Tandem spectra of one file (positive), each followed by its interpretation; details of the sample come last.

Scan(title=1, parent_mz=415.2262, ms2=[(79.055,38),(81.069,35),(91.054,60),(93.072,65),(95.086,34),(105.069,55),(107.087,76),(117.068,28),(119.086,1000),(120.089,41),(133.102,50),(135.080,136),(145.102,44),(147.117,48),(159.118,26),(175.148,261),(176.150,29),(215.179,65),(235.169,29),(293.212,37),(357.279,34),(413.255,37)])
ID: Fragments with one fitting formula: 133.102 C10H13+, 119.086 C9H11+, 105.069 C8H9+, 91.054 C7H7+. No confident formula. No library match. It comes off at 3.8 min.

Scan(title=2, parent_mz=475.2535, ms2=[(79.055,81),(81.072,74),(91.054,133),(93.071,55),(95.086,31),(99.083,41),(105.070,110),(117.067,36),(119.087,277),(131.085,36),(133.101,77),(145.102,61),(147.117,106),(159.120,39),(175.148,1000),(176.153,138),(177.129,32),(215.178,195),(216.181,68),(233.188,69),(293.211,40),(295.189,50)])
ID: Fragments with one fitting formula: 147.117 C11H15+, 133.101 C10H13+, 105.070 C8H9+, 93.071 C7H9+, 91.054 C7H7+, 79.055 C6H7+. No confident formula. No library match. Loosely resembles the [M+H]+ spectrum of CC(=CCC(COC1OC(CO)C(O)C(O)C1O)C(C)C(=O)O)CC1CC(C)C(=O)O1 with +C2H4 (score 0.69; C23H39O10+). It comes off at 3.8 min.

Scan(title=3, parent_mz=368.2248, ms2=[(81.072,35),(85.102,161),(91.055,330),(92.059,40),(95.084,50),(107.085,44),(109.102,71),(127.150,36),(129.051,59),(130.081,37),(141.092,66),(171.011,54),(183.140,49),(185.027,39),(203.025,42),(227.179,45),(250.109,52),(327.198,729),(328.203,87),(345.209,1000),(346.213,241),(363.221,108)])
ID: Fragments with one fitting formula: 91.055 C7H7+, 85.102 C6H13+. Commonly read as 91.055 (benzyl or tropylium), though other structures fit. No confident formula. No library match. It comes off at 3.8 min.

Scan(title=4, parent_mz=230.2118, ms2=[(81.069,63,"C6H9+"),(85.102,43,"C6H13+"),(95.086,110,"C7H11+"),(202.167,65),(202.216,240,"C12H28NO+ (loss of CO)"),(203.219,125),(212.202,65),(230.211,1000,"C13H28NO2+ (precursor)")])
ID: C13H28NO2+; most likely C13H27NO2 as [M+H]+. No structure assigned. Confidence 0.79. It comes off at 3.8 min.
Possible structures for C13H27NO2 [M+H]+ (probability): CCCCCCCNCCCCCC(=O)O: 0.13; something else: 0.87

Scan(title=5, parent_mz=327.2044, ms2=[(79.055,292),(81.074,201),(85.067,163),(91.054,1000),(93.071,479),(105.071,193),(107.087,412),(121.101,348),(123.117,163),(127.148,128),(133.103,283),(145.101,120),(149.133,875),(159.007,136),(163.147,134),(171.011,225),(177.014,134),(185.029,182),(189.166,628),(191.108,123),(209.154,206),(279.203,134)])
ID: Fragments with one fitting formula: 149.133 C11H17+, 145.101 C11H13+, 127.148 C9H19+, 123.117 C9H15+, 121.101 C9H13+, 91.054 C7H7+, 79.055 C6H7+. Commonly read as 91.054 (benzyl or tropylium), though other structures fit. No confident formula. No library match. It comes off at 3.8 min.

Scan(title=6, parent_mz=497.2361, ms2=[(81.070,23,"C6H9+"),(91.054,38,"C7H7+"),(93.069,28,"C7H9+"),(95.085,27,"C7H11+"),(105.070,33,"C8H9+"),(107.087,24),(109.101,22,"C8H13+"),(117.074,21),(119.088,78),(131.086,26,"C10H11+"),(133.102,107,"C10H13+"),(145.100,22,"C11H13+"),(147.119,27),(171.137,261,"C10H19O2+"),(172.142,32),(175.149,223,"C13H19+"),(377.187,40),(435.238,34),(437.216,220),(438.220,26),(495.257,237),(497.236,1000,"C23H38NaO10+ (precursor)")])
ID: Tentative composition C23H38NaO10+. Confidence 0.68. It comes off at 3.8 min.

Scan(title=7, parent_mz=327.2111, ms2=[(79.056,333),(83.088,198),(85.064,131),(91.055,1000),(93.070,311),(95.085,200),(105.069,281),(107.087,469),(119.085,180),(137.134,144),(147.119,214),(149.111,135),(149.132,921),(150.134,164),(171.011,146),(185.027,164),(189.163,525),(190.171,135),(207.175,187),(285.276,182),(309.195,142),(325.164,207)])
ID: Fragments with one fitting formula: 149.132 C11H17+, 119.085 C9H11+, 105.069 C8H9+, 95.085 C7H11+, 93.070 C7H9+, 91.055 C7H7+. Commonly read as 91.055 (benzyl or tropylium), though other structures fit. No confident formula. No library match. It comes off at 3.8 min.

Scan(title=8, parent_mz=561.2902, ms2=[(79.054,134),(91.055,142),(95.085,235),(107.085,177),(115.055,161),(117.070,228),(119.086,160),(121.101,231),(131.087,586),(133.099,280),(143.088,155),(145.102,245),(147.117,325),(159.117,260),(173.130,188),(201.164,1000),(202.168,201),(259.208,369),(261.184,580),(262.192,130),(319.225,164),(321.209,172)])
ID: Fragments with one fitting formula: 159.117 C12H15+, 147.117 C11H15+, 121.101 C9H13+, 119.086 C9H11+, 117.070 C9H9+, 107.085 C8H11+, 95.085 C7H11+, 79.054 C6H7+. No confident formula. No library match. It comes off at 3.9 min.

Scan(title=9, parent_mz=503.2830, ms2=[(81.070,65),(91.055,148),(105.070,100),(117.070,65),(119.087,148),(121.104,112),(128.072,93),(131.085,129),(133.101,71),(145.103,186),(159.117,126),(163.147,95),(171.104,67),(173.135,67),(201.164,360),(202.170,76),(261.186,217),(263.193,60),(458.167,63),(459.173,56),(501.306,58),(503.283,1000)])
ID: Tentative composition C25H43O10+. Another ion of the same compound would help confirm this. It comes off at 3.9 min.

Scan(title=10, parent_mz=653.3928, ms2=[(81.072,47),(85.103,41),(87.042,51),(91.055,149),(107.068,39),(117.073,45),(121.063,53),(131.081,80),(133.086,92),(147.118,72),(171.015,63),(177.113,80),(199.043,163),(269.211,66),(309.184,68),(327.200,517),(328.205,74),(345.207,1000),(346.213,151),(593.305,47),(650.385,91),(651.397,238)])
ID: The ion at 327.200 would be the monomer if this is a proton-bound dimer. Fragments with one fitting formula: 147.118 C11H15+, 133.086 C6H13O3+, 91.055 C7H7+. No confident formula. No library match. It comes off at 3.9 min.

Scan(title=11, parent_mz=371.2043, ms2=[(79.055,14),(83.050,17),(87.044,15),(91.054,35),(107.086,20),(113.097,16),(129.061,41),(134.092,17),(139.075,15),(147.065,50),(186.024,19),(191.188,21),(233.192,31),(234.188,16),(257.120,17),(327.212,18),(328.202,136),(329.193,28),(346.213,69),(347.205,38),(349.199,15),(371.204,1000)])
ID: Losses from the precursor: C2H2O to 329.193. Fragments with one fitting formula: 113.097 C7H13O+, 107.086 C8H11+, 91.054 C7H7+, 87.044 C4H7O2+, 79.055 C6H7+. Commonly read as 91.054 (benzyl or tropylium), though other structures fit. No confident formula. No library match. It comes off at 3.9 min.

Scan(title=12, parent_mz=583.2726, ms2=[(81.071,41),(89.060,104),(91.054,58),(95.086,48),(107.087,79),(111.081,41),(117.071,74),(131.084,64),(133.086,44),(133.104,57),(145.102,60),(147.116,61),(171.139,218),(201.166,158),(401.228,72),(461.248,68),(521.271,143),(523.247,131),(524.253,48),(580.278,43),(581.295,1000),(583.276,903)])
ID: Tentative composition C27H44NaO12+. This scan alone may not settle the call. It comes off at 3.9 min.

Scan(title=13, parent_mz=501.2686, ms2=[(81.070,35),(91.056,27),(95.085,104,"C7H11+"),(105.070,49,"C8H9+"),(107.087,45),(109.064,23),(117.070,73,"C9H9+"),(119.085,66,"C9H11+"),(123.115,25),(129.072,25),(131.084,55,"C10H11+"),(133.084,24),(133.099,31),(145.101,185,"C11H13+"),(159.116,51,"C12H15+"),(171.138,103,"C10H19O2+"),(201.164,1000,"C15H21+"),(202.167,141),(219.173,50,"C15H23O+"),(241.193,23),(259.202,35),(261.186,48,"C17H25O2+")])
ID: Tentative composition C25H41O10+. Confidence 0.88. It comes off at 4.0 min.

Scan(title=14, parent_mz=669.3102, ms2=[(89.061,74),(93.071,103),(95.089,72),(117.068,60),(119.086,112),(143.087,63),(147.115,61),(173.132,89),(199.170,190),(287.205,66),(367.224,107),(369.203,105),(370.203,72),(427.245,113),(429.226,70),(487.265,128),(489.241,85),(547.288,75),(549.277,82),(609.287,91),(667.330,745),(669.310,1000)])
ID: Tentative composition C31H50NaO14+. This scan alone may not settle the call. It comes off at 4.0 min.

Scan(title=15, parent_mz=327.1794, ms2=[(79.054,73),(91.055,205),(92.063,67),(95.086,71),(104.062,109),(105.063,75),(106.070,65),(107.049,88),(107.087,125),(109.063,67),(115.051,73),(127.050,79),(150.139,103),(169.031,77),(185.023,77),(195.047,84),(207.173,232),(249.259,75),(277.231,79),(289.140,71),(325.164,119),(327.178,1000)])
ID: Fragments with one fitting formula: 127.050 C5H7N2O2+, 107.049 C7H7O+, 95.086 C7H11+, 91.055 C7H7+, 79.054 C6H7+. Commonly read as 91.055 (benzyl or tropylium), though other structures fit. No confident formula. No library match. It comes off at 4.0 min.

Scan(title=16, parent_mz=353.1932, ms2=[(81.071,38,"C6H9+"),(89.061,25),(95.087,92),(96.086,23),(109.103,55),(113.101,20),(133.100,18,"C10H13+"),(145.105,15),(151.149,67,"C11H19+"),(152.159,18),(170.159,16),(211.168,25,"C13H23O2+"),(233.163,17),(234.153,16),(269.209,20),(271.185,16),(291.192,44,"C16H28NaO3+ (loss of CH2O3)"),(292.198,31),(293.173,280),(294.172,18),(351.214,131),(353.193,1000,"C17H30NaO6+ (precursor)")])
ID: Tentative composition C17H30NaO6+. This scan alone may not settle the call. Confidence 0.70. It comes off at 4.0 min.

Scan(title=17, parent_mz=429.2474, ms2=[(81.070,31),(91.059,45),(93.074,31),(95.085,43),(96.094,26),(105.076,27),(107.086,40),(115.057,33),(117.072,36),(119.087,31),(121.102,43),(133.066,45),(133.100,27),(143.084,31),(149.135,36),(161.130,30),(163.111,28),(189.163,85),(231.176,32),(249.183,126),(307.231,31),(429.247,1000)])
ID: Tentative composition C22H37O8+. It comes off at 4.2 min.

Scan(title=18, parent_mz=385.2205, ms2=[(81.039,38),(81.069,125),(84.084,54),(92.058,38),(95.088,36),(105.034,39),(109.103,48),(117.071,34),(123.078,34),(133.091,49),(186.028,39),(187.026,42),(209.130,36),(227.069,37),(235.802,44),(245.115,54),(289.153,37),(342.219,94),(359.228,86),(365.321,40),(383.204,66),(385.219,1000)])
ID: Fragments with one fitting formula: 81.069 C6H9+. No confident formula. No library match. It comes off at 4.2 min.

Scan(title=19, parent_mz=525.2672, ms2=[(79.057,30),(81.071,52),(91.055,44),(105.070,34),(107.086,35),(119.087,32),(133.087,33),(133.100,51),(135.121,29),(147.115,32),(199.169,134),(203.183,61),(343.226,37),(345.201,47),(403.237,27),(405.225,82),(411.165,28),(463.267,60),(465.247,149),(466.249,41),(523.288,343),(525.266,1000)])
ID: Losses from the precursor: C2H4O2 to 465.247, C6H12O6 to 345.201. Fragments with one fitting formula: 133.087 C6H13O3+, 107.086 C8H11+, 105.070 C8H9+, 81.071 C6H9+. No confident formula. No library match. It comes off at 4.2 min.

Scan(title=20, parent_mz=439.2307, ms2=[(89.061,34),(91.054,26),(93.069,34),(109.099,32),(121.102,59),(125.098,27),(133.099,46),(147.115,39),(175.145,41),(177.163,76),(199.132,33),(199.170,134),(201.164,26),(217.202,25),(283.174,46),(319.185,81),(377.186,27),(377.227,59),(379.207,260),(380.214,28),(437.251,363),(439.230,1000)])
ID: Tentative composition C21H36NaO8+. This scan alone may not settle the call. It comes off at 4.2 min.

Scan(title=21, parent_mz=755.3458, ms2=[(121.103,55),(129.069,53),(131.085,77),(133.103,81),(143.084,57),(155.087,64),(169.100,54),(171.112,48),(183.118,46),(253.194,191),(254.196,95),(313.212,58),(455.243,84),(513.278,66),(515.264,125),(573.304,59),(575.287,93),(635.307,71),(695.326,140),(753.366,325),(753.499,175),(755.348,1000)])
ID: Losses from the precursor: C2H4O2 to 695.326. Fragments with one fitting formula: 131.085 C10H11+. No confident formula. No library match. It comes off at 4.2 min.

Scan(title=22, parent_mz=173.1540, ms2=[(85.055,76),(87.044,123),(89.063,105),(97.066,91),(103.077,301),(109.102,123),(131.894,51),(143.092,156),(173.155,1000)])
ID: Fragments with one fitting formula: 87.044 C4H7O2+. No confident formula. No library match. It comes off at 4.2 min.

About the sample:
Source: Homo sapiens
MS platform: maXis
Study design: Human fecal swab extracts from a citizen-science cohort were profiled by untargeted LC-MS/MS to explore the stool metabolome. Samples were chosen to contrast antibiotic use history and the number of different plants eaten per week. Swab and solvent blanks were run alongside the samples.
Extract: 90% ethanol
Material: feces (swab extract)
Title: AMG 500 09202016
Tags: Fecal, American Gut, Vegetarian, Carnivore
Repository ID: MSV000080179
